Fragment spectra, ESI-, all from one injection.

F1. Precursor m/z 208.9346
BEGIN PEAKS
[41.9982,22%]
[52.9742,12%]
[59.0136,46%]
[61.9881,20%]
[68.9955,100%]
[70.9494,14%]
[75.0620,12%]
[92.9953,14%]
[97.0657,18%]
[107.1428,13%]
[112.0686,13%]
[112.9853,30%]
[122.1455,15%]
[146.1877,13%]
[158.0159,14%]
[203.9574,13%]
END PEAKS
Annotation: No formula scored well. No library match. Elutes at 8.3 min. Energy setting: 35.

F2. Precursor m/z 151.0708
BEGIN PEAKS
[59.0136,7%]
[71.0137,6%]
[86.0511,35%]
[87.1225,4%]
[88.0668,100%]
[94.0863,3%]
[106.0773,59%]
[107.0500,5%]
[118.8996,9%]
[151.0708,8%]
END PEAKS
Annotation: Low-mass fragments fit 59.0136 C2H3O2-. No formula scored well. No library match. Elutes at 8.8 min. Energy setting: 35.

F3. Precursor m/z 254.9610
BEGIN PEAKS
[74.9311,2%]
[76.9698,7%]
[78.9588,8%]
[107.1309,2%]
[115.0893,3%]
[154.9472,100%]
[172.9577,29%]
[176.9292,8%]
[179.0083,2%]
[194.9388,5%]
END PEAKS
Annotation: Reads as inorganic or metal-containing ion. The spectrum may be mixed. Elutes at 12.1 min. Energy setting: 35.

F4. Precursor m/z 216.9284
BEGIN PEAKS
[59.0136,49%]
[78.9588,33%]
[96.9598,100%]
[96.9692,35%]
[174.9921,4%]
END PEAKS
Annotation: Reads as inorganic or metal-containing ion. The spectrum may be mixed. Elutes at 12.9 min. Energy setting: 35.

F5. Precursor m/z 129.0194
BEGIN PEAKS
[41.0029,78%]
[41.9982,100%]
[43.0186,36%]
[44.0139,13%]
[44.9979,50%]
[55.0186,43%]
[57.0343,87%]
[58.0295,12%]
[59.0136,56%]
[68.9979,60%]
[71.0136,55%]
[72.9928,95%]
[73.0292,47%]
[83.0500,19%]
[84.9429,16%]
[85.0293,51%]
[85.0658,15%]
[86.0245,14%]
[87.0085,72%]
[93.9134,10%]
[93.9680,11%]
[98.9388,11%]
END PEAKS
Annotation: Composition C5H5O4-; not identified further. The spectrum may be mixed. Elutes at 7.0 min. Energy setting: 35.
Assigned peaks: 87.0085: C3H3O3-; 85.0293: C4H5O2-; 73.0292: C3H5O2-; 72.9928: C2HO3-; 71.0136: C3H3O2-; 68.9979: C3HO2-; 59.0136: C2H3O2-; 57.0343: C3H5O-; 55.0186: C3H3O-; 44.9979: CHO2-; 43.0186: C2H3O-; 41.0029: C2HO-

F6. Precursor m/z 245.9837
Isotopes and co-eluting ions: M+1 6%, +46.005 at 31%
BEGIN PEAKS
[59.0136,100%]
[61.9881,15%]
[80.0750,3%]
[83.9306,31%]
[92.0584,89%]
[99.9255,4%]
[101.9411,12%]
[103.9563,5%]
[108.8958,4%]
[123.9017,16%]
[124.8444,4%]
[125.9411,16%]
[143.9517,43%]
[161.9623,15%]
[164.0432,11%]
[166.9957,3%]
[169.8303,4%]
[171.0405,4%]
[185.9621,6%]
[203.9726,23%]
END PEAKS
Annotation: Reads as inorganic or metal-containing ion. Elutes at 4.4 min. Energy setting: 35.

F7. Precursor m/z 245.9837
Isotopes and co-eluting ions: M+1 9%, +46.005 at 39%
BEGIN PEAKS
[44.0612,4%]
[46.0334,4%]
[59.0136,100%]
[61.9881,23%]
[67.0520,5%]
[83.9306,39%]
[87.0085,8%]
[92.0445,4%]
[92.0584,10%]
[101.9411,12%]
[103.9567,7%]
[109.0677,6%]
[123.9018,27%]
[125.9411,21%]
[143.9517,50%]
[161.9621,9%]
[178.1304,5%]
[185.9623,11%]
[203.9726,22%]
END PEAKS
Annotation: Reads as inorganic or metal-containing ion. Elutes at 6.7 min. Energy setting: 35.

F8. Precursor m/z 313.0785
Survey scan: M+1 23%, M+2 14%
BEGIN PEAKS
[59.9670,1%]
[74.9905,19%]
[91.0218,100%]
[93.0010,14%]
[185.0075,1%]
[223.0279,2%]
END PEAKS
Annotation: Ranked ion formulas (unconfirmed): C11H21O6S2-, score 0.88; C14H18ClN2O2S-, score 0.08. Top candidate: [M-H]- of C11H22O6S2. If C11H21O6S2-: assigned ions: 93.0010 C2H5O2S-, 91.0218 C3H7OS-, 74.9905 C2H3OS-. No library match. Elutes at 1.1 min. Energy setting: 35.

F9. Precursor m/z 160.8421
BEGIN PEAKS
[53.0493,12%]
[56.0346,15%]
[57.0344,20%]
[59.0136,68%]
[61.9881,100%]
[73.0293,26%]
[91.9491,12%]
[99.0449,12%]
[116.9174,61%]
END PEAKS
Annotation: No formula scored well. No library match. Elutes at 11.5 min. Energy setting: 35.

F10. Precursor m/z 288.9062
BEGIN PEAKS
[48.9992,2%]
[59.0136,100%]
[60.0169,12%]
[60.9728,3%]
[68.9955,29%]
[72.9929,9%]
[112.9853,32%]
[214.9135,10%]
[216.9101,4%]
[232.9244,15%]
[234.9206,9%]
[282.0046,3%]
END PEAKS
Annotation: Low-mass fragments fit 72.9929 C2HO3-, 59.0136 C2H3O2-. No formula scored well. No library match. The spectrum may be mixed. Elutes at 11.7 min. Energy setting: 35.

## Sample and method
Species: Homo sapiens
Acquired on: Thermo Orbitrap Fusion Lumos Tribrid
Preparation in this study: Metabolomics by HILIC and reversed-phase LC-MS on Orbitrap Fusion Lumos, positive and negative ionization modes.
Treatment: untreated control
Health: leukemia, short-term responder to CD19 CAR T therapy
Material: CAR-T cells
Method: HILIC negative mode
Sample: outcome: Short term responders
Project: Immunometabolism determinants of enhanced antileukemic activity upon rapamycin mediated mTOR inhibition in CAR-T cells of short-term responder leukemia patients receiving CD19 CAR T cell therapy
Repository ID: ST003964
